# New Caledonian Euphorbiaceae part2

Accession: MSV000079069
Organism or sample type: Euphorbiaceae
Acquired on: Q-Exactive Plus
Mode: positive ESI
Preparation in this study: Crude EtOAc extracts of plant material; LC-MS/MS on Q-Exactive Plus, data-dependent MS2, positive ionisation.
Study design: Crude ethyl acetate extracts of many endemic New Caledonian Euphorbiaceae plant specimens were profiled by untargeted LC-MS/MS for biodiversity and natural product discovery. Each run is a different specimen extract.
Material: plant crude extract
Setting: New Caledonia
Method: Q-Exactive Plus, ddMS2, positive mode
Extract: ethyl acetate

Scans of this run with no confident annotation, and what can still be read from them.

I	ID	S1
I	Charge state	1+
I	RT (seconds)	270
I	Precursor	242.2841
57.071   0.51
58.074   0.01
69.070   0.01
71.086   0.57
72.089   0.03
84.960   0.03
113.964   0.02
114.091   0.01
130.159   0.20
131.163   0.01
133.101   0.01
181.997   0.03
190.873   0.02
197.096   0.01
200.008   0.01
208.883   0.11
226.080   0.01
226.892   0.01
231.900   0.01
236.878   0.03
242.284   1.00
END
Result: Small ions: 130.159 C8H20N+, 71.086 C5H11+. Formula: undetermined. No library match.

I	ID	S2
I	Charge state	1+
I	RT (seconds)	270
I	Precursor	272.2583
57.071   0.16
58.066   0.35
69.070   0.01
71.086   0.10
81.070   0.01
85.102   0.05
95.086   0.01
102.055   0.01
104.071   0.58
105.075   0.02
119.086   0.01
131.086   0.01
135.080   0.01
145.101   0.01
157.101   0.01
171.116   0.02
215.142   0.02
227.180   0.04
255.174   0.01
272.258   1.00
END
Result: Small ions: 104.071 C4H10NO2+, 85.102 C6H13+, 71.086 C5H11+. Formula: undetermined. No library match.

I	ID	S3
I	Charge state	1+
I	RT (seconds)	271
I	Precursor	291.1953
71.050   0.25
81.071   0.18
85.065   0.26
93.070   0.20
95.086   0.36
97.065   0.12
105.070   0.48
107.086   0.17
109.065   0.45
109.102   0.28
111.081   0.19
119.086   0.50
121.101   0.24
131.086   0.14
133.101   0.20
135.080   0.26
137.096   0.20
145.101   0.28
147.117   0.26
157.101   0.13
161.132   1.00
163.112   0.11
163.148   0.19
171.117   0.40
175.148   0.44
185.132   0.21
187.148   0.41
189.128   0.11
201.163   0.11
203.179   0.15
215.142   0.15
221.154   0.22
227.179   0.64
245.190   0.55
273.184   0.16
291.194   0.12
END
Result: Small ions: 171.117 C13H15+, 163.148 C12H19+, 163.112 C11H15O+, 161.132 C12H17+, 157.101 C12H13+, 147.117 C11H15+, 145.101 C11H13+, 137.096 C9H13O+, 135.080 C9H11O+, 133.101 C10H13+, 131.086 C10H11+, 119.086 C9H11+, 111.081 C7H11O+, 109.102 C8H13+, 109.065 C7H9O+, 107.086 C8H11+, 105.070 C8H9+, 97.065 C6H9O+, 95.086 C7H11+, 93.070 C7H9+, 85.065 C5H9O+, 81.071 C6H9+, 71.050 C4H7O+. Formula: undetermined. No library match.

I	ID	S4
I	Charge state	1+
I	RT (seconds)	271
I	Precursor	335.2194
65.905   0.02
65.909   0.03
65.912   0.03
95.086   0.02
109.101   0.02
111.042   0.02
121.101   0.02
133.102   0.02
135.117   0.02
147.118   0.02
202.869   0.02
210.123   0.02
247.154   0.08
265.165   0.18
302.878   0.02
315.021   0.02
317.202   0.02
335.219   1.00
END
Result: Small ions: 135.117 C10H15+, 133.102 C10H13+, 109.101 C8H13+, 95.086 C7H11+. Formula: undetermined. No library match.

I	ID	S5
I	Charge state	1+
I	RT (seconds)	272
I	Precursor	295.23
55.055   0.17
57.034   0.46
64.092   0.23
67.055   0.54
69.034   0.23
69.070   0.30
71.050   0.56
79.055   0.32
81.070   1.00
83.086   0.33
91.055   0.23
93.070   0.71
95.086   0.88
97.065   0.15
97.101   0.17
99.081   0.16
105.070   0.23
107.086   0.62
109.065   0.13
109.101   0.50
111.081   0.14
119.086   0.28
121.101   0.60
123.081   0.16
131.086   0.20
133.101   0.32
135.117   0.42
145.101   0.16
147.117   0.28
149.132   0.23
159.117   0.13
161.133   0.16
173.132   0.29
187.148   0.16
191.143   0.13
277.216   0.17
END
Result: Small ions: 95.086 C7H11+, 93.070 C7H9+, 91.055 C7H7+, 83.086 C6H11+, 81.070 C6H9+, 79.055 C6H7+, 71.050 C4H7O+, 69.070 C5H9+, 69.034 C4H5O+, 67.055 C5H7+. Commonly read as 91.055 (benzyl or tropylium), though other structures fit. Formula: undetermined. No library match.

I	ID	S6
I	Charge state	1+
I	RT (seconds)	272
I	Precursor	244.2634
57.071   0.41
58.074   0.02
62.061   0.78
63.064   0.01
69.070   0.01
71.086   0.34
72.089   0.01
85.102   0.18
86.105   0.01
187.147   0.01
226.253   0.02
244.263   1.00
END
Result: Small ions: 85.102 C6H13+, 71.086 C5H11+. Formula: undetermined. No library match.

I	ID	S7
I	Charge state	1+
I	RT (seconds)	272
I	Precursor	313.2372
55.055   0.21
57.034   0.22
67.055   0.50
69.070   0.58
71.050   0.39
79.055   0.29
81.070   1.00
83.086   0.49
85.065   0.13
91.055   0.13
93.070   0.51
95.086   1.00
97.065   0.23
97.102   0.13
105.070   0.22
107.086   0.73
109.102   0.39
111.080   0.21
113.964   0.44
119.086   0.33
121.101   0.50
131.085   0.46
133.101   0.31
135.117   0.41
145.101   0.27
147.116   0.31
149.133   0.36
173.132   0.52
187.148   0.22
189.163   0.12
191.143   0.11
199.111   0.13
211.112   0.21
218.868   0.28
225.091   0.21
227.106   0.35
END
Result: Small ions: 149.133 C11H17+, 135.117 C10H15+, 111.080 C7H11O+, 109.102 C8H13+, 107.086 C8H11+, 105.070 C8H9+, 97.102 C7H13+, 97.065 C6H9O+, 95.086 C7H11+, 93.070 C7H9+, 91.055 C7H7+, 85.065 C5H9O+, 83.086 C6H11+, 81.070 C6H9+, 79.055 C6H7+, 71.050 C4H7O+, 69.070 C5H9+, 67.055 C5H7+, 57.034 C3H5O+, 55.055 C4H7+. Formula: undetermined. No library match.

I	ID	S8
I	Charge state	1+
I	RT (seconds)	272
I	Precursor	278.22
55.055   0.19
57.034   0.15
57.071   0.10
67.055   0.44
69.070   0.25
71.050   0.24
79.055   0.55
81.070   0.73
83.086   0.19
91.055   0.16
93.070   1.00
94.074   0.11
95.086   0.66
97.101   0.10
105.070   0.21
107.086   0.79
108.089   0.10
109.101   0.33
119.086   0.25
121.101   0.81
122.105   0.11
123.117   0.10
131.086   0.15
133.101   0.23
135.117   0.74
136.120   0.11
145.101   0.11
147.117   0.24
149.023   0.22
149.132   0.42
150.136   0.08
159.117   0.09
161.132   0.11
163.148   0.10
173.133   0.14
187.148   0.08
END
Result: Tentative composition C18H29O2+. The selected precursor is its M+1 isotope peak.

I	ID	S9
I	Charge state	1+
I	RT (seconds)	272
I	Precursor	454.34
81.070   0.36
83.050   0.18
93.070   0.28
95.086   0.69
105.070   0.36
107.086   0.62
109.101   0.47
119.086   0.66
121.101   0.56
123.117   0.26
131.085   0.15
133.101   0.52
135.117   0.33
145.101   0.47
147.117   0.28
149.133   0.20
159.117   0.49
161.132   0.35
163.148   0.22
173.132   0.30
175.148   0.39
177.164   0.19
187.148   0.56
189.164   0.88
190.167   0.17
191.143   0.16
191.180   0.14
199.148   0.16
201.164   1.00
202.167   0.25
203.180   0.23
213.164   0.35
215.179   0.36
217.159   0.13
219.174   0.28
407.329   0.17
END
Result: The ion is C30H45O3+. Likely class: Prenol lipids. The selected precursor is its M+1 isotope peak.

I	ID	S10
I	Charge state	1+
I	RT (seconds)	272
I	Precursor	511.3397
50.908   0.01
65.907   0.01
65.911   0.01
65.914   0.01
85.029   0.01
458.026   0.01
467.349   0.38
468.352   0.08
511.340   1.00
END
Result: Formula: undetermined. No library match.

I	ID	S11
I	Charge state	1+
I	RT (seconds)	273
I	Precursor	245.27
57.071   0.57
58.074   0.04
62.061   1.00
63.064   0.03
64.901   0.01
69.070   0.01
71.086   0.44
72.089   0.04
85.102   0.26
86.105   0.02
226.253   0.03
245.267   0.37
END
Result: Formula: undetermined. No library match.

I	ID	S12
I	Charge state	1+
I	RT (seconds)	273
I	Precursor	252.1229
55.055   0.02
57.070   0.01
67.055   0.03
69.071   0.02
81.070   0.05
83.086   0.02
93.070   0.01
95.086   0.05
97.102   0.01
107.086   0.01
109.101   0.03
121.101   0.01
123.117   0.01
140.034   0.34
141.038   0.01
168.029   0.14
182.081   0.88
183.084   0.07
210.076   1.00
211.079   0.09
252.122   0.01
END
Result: Small ions: 140.034 C6H6NO3+, 95.086 C7H11+. Formula: undetermined. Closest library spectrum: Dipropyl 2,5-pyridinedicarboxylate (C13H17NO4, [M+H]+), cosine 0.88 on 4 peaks; too weak to name it.

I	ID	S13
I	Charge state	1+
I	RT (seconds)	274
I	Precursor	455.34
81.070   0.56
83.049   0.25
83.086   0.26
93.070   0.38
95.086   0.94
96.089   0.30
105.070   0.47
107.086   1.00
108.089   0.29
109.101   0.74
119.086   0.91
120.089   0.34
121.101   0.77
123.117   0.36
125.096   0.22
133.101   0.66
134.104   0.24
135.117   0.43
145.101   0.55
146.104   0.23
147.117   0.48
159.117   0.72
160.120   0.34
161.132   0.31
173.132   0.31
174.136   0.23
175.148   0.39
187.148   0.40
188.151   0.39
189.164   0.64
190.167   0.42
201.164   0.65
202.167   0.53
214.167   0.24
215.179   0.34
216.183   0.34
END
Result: Small ions: 161.132 C12H17+, 159.117 C12H15+, 147.117 C11H15+, 135.117 C10H15+, 133.101 C10H13+, 123.117 C9H15+, 119.086 C9H11+, 109.101 C8H13+, 107.086 C8H11+, 105.070 C8H9+, 95.086 C7H11+, 93.070 C7H9+, 83.086 C6H11+, 83.049 C5H7O+, 81.070 C6H9+. Formula: undetermined. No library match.

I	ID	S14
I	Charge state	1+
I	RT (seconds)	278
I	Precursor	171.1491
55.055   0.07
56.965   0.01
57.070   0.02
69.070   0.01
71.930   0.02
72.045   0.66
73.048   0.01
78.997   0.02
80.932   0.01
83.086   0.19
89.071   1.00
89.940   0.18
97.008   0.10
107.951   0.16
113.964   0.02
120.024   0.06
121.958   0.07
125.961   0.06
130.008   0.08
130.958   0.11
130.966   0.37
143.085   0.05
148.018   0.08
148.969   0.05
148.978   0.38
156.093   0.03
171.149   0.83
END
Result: Small ions: 89.071 C3H9N2O+, 83.086 C6H11+, 72.045 C3H6NO+, 55.055 C4H7+. Formula: undetermined. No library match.

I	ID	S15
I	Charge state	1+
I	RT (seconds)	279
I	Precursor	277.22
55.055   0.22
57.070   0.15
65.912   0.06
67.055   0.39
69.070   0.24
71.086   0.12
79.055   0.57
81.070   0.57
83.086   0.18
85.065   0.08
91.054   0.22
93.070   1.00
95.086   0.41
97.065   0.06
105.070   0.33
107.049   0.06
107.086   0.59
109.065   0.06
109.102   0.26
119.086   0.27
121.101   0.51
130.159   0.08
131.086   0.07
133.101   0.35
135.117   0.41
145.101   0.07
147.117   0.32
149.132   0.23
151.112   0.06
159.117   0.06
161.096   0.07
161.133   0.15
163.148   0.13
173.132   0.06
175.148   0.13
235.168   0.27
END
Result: Small ions: 71.086 C5H11+, 69.070 C5H9+, 67.055 C5H7+, 57.070 C4H9+. Formula: undetermined. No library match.

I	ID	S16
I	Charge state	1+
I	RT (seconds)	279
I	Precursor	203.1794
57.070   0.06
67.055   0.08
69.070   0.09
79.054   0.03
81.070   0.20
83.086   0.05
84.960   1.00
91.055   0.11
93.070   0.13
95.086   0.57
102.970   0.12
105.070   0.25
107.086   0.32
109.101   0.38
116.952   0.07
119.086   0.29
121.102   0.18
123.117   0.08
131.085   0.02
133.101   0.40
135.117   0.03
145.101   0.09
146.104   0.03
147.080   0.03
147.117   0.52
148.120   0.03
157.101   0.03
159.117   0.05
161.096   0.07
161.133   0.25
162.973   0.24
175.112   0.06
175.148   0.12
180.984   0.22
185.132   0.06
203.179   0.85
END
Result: Small ions: 161.133 C12H17+, 159.117 C12H15+, 147.117 C11H15+, 145.101 C11H13+, 133.101 C10H13+, 123.117 C9H15+, 119.086 C9H11+, 109.101 C8H13+, 107.086 C8H11+, 105.070 C8H9+, 95.086 C7H11+, 93.070 C7H9+, 91.055 C7H7+, 83.086 C6H11+, 81.070 C6H9+, 69.070 C5H9+, 67.055 C5H7+, 57.070 C4H9+. Formula: undetermined. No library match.
